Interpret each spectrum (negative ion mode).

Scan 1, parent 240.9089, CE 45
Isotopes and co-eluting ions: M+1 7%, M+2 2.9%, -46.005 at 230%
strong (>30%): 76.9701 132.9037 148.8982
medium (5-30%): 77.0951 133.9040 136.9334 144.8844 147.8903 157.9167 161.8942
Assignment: Reads as inorganic or metal-containing ion. Retention time: 867 s.

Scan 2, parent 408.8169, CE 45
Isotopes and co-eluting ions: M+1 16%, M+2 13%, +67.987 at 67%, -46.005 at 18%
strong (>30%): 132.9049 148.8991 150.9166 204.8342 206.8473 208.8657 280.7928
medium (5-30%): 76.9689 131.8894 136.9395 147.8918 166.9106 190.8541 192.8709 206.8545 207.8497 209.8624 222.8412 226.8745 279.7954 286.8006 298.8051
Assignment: Reads as inorganic or metal-containing ion. Retention time: 863 s.

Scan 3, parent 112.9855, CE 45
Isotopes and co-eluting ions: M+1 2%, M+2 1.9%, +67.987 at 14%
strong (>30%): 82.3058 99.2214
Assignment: Reads as inorganic or metal-containing ion. A better scan would help confirm this. Retention time: 876 s.

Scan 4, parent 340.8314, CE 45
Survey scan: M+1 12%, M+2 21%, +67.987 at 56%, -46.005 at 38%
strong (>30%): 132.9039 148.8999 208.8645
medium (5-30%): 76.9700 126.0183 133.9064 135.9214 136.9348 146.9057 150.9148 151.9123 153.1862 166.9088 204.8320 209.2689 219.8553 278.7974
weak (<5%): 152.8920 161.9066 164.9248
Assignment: Reads as inorganic or metal-containing ion. Retention time: 869 s.

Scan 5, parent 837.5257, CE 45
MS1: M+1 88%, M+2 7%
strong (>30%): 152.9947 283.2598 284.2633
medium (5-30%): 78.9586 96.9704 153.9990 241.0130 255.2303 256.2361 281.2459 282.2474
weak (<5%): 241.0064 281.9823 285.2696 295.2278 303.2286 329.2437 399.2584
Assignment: Ion formula probably C46H78O11P-. Much of the strong signal is not assigned to this ion. Retention time: 813 s.

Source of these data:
Mass spectrometer: Waters SYNAPT G2-S
